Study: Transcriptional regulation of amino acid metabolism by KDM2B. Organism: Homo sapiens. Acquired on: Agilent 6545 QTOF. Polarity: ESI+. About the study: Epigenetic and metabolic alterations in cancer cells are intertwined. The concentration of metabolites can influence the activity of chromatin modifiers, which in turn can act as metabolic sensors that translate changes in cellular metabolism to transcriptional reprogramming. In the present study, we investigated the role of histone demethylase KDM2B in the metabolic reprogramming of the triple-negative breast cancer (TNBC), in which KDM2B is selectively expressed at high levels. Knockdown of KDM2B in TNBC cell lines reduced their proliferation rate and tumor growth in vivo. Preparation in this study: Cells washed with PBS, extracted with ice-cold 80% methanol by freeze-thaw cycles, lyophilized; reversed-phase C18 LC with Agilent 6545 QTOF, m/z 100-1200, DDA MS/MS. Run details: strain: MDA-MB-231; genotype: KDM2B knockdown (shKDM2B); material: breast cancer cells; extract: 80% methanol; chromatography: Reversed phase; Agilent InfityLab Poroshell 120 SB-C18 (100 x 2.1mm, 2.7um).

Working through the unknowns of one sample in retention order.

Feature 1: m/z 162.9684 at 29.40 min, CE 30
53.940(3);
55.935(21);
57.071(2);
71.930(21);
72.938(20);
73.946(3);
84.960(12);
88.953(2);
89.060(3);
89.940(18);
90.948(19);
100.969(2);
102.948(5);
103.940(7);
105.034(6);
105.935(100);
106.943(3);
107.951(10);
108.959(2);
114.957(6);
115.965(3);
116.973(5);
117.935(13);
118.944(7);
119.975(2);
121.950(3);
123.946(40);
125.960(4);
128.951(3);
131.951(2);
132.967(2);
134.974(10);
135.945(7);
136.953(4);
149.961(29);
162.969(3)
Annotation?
Reads as inorganic or metal-containing ion.

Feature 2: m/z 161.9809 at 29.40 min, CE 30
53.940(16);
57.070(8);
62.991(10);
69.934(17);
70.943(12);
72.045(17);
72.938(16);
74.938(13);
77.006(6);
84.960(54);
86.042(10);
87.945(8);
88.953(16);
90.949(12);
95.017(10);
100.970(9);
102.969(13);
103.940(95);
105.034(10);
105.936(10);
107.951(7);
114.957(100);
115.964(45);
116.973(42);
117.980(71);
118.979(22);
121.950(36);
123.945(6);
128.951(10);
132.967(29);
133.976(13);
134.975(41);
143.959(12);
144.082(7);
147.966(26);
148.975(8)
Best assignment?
Reads as inorganic or metal-containing ion.

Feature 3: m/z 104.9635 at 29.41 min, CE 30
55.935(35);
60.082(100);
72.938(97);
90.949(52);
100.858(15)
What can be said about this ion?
Reads as iron adduct ion (FeCH5O2+).

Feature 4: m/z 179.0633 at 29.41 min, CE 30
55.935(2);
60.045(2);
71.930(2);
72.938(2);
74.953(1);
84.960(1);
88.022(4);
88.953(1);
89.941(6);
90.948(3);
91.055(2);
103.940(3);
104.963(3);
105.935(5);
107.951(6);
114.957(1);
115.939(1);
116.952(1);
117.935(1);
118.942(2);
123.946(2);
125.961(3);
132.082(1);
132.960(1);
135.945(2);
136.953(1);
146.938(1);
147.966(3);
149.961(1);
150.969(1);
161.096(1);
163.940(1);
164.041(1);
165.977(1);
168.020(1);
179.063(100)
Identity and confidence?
Reads as inorganic or metal-containing ion.

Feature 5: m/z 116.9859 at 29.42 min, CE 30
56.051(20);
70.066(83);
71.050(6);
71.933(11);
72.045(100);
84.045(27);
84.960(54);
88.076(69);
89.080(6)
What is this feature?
Mass differences fit CH4O to 84.960. No confident formula. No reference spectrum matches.

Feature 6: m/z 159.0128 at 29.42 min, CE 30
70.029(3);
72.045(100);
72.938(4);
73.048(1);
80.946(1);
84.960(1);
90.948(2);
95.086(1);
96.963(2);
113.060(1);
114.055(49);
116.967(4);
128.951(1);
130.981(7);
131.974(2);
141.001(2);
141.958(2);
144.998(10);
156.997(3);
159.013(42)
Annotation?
Reads as inorganic or metal-containing ion. A better scan would help confirm this.

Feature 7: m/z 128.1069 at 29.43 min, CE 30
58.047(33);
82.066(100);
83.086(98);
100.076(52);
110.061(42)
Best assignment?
Likely formula C7H13NO ([M+H]+, ion C7H14NO+).
Ranked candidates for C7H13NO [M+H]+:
- N-Cyclohexylformamide, O=CNC1CCCCC1, p=0.30
- Cyclohexanecarboxamide, NC(=O)C1CCCCC1, p=0.07
- none of these, p=0.63
Assigned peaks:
- 100.076 C5H10NO+ loss of C2H4
- 83.086 C6H11+ loss of CH3NO
- 82.066 C5H8N+ loss of C2H6O

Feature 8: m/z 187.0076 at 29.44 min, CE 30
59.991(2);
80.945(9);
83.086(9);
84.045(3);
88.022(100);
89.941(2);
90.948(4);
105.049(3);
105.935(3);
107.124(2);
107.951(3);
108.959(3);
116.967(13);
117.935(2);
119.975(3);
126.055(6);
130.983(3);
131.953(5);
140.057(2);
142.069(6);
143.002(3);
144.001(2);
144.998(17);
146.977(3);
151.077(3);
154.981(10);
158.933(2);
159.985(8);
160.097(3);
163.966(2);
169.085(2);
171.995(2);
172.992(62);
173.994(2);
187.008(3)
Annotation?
No confident formula. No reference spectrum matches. The spectrum may be mixed.

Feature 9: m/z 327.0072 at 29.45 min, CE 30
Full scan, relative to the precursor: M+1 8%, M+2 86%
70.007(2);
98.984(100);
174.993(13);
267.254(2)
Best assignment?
[M+H]+ of C9H18Cl3O4P; a weak lead is Tris(2-chloropropyl) phosphate, CC(Cl)COP(=O)(OCC(C)Cl)OCC(C)Cl or something close to it.
Ranked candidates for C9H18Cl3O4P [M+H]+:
- Tris(2-chloropropyl) phosphate, CC(Cl)COP(=O)(OCC(C)Cl)OCC(C)Cl, p=0.13
- Tris(1-chloro-2-propyl)phosphate, CC(CCl)OP(=O)(OC(C)CCl)OC(C)CCl, p=0.07
- none of these, p=0.80

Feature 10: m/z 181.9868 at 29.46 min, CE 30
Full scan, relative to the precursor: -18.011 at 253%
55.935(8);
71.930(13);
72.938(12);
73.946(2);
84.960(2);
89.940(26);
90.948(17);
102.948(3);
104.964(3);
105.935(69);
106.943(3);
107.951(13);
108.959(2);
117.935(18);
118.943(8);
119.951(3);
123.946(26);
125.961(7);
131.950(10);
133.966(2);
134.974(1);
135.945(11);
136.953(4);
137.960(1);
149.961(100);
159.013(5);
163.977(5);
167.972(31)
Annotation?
Reads as inorganic or metal-containing ion.

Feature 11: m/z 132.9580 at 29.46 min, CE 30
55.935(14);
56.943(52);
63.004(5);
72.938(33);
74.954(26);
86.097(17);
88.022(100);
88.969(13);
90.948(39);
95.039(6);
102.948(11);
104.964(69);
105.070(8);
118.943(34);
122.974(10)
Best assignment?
Reads as inorganic or metal-containing ion. The spectrum may be mixed.

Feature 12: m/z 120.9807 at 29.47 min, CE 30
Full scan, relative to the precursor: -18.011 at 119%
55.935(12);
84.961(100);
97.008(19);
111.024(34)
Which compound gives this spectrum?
Reads as inorganic or metal-containing ion. A better scan would help confirm this.

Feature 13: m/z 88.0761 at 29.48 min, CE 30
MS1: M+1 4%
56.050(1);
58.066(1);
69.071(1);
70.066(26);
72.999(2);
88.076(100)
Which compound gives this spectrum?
Composition C4H10NO+; not identified further.
Ranked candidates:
- Diethanolamine, OCCNCCO as [M+H-H2O]+, p=0.28
- 1,2-dimethylaziridin-2-ol, CN1CC1(C)O as [M+H]+, p=0.05
- 2-(1-Aziridinyl)ethanol, OCCN1CC1 as [M+H]+, p=0.04
- none of these, p=0.63
Assigned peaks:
- 88.076 C4H10NO+ precursor
- 70.066 C4H8N+ loss of H2O

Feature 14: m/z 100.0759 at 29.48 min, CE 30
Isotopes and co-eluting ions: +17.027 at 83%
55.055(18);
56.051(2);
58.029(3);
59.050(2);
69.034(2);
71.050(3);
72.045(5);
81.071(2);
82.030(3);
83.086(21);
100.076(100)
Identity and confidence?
Tentative composition C5H10NO+.
Assigned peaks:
- 100.076 C5H10NO+ precursor
- 72.045 C3H6NO+ loss of C2H4
- 71.050 C4H7O+ loss of CH3N
- 69.034 C4H5O+ loss of CH5N
- 59.050 C3H7O+ loss of C2H3N
- 58.029 C2H4NO+ loss of C3H6
- 56.051 C3H6N+ loss of C2H4O
- 55.055 C4H7+ loss of CH3NO

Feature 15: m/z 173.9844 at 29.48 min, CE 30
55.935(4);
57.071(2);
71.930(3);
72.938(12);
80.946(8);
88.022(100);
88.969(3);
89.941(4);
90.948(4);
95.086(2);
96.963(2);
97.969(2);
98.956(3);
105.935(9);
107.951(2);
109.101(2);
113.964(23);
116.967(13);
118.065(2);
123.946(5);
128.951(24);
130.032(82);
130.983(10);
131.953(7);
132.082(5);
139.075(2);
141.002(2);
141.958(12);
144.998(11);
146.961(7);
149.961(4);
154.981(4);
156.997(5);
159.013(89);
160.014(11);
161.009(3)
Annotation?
Reads as inorganic or metal-containing ion. A better scan would help confirm this.

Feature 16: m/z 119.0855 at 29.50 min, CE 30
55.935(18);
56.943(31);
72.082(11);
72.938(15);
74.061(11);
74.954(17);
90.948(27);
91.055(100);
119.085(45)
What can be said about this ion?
Composition C9H11+; not identified further. Possibly formed in the source.
